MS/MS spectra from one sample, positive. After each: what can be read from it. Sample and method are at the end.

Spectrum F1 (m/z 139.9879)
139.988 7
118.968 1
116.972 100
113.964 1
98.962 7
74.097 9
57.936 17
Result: Reads as inorganic or metal-containing ion. This scan alone may not settle the call. Confidence 0.78. RT 9.1 min.

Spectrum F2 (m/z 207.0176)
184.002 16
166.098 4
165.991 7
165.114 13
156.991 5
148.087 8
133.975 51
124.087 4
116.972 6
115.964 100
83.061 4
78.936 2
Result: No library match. Formula: undetermined. RT 9.0 min.

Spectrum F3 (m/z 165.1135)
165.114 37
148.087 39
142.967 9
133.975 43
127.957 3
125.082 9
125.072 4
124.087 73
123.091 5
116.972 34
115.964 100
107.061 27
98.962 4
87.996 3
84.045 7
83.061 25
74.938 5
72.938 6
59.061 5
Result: Best ion formula, uncertain: C8H13N4+. RT 8.6 min.

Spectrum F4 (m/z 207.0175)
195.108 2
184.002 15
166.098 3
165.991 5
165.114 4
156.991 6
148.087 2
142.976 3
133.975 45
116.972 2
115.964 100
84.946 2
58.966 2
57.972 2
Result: Reads as inorganic or metal-containing ion. This scan alone may not settle the call. Confidence 0.78. RT 9.6 min.

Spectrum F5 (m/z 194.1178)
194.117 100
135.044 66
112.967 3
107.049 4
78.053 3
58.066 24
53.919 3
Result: [M]+ of C11H16NO2; best candidate, uncertain: (4-carboxyphenyl)methyl-trimethylazanium, C[N+](C)(C)Cc1ccc(C(=O)O)cc1. Confidence 0.58. RT 8.7 min.
Fragment ions: m/z 58.066 C3H8N+ (C8H8O2 lost); m/z 107.049 C7H7O+ (C4H9NO lost); m/z 135.044 C8H7O2+ (C3H9N lost); m/z 194.117 C11H16NO2+ precursor
Ranked candidates for C11H16NO2 [M]+: (4-carboxyphenyl)methyl-trimethylazanium, C[N+](C)(C)Cc1ccc(C(=O)O)cc1 (58%); (3-carboxyphenyl)methyl-trimethylazanium, C[N+](C)(C)Cc1cccc(C(=O)O)c1 (6%); none of these (36%)

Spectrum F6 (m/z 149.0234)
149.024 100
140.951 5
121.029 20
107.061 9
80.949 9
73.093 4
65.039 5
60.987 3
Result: The ion is C8H5O3+. RT 8.6 min.

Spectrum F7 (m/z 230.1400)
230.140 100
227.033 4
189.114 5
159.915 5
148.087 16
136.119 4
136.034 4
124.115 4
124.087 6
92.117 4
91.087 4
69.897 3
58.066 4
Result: The ion is C12H16N5+. This scan alone may not settle the call. RT 8.9 min.

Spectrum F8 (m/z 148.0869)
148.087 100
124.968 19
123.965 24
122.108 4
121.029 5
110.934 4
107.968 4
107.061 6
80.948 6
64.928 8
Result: Best ion formula, uncertain: C8H10N3+. RT 9.2 min.

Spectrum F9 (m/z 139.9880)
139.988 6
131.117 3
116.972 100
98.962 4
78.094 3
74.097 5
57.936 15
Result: Reads as inorganic or metal-containing ion. This scan alone may not settle the call. Confidence 0.78. RT 11.6 min.

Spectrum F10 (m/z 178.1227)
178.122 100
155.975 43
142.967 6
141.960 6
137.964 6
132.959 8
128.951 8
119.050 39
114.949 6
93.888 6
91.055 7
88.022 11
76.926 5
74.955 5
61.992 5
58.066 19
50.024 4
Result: The ion is C11H16NO+. RT 9.0 min.

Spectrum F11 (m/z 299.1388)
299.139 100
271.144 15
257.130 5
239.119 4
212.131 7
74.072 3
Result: Ion C17H19N2O3+, likely [M+H]+ of C17H18N2O3; structure open. Confidence 0.80. RT 8.8 min.
Fragment ions: m/z 212.131 C14H16N2+•; m/z 239.119 C15H15N2O+ (C2H4O2 lost); m/z 257.130 C15H17N2O2+ (C2H2O lost); m/z 271.144 C16H19N2O2+ (CO lost); m/z 299.139 C17H19N2O3+ precursor
Ranked candidates for C17H18N2O3 [M+H]+: CN(C)c1ccc2c(c1)CCC(=O)C1=C2NC(C(=O)O)C=C1 (7%); CC(=O)Nc1ccc(N=C2C(=O)C3CCCCC3C2=O)cc1 (5%); CC(=O)C1CCc2c3c(n(C)c21)C(=O)C(N1CC1)=C(C)C3=O (3%); none of these (85%)

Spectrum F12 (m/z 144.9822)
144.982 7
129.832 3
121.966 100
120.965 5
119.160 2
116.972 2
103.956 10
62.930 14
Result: Reads as inorganic or metal-containing ion. Confidence 0.80. RT 10.7 min.

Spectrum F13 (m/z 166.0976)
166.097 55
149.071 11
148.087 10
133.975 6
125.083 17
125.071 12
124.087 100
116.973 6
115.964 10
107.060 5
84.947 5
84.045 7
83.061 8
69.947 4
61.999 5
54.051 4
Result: Ion C8H12N3O+, likely [M+H]+ of C8H11N3O; structure open. Confidence 0.86. RT 11.7 min.
Fragment ions: m/z 83.061 C4H7N2+ (C4H5NO lost); m/z 84.045 C4H6NO+ (C4H6N2 lost); m/z 107.060 C6H7N2+ (C2H5NO lost); m/z 124.087 C6H10N3+ (C2H2O lost); m/z 125.071 C6H9N2O+ (C2H3N lost); m/z 148.087 C8H10N3+ (H2O lost); m/z 149.071 C8H9N2O+ (NH3 lost); m/z 166.097 C8H12N3O+ precursor
Ranked candidates for C8H11N3O [M+H]+: N-(2,5-dimethylpyrimidin-4-yl)acetamide, CC(=O)Nc1nc(C)ncc1C (in silico) (9%); CC(=O)Nc1cnc(C)nc1C (in silico) (4%); CC(=O)Nc1nc(C)cnc1C (in silico) (4%); none of these (83%)

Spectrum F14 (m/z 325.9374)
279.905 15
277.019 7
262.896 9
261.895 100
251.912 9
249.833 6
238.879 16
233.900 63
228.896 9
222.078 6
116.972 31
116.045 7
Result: Reads as inorganic or metal-containing ion. Confidence 0.80. RT 9.6 min.

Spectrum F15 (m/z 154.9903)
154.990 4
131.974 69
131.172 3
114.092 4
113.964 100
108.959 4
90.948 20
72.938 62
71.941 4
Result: Reads as inorganic or metal-containing ion. Confidence 0.80. RT 8.7 min.

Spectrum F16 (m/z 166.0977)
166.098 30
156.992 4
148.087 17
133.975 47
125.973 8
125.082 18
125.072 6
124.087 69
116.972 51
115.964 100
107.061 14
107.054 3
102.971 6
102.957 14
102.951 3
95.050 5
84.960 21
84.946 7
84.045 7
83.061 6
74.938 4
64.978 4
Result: The ion is C8H12N3O+. This scan alone may not settle the call. Some main peaks are unassigned, so the spectrum may be mixed. RT 8.4 min.

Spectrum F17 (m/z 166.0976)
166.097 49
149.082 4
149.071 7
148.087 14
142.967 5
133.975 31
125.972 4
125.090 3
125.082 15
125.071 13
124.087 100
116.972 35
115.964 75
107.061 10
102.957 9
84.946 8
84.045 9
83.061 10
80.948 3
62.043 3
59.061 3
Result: The ion is C8H12N3O+. This scan alone may not settle the call. RT 8.9 min.

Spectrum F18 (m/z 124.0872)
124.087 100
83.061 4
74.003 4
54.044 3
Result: The ion is C6H10N3+. This scan alone may not settle the call. RT 11.2 min.

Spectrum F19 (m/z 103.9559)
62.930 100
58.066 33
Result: Reads as inorganic or metal-containing ion. This scan alone may not settle the call. Confidence 0.78. RT 8.5 min.

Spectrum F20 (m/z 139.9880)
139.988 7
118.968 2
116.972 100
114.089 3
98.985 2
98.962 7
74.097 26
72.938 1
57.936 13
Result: Reads as inorganic or metal-containing ion. Confidence 0.80. RT 8.6 min.

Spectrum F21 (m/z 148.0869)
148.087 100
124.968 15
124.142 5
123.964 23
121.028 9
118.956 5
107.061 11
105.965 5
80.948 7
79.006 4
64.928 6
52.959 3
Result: Best ion formula, uncertain: C8H10N3+. RT 8.7 min.

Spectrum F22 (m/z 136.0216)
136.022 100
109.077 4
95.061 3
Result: Best ion formula, uncertain: C7H6NS+. This scan alone may not settle the call. RT 9.4 min.

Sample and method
Organism or sample type: Rattus norvegicus
Acquired on: Q Exactive
Time: time point 4
Sleep: sleep deprivation
Extract: methanol-water methanol-water (4:1)
Material: blood plasma
Strain: Sprague Dawley
Treatment: control diet
Method: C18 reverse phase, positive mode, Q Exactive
Latitude and longitude as deposited: 42.06 N, 87.67 W
Study: ONR Primary - Stool and Plasma
Accession: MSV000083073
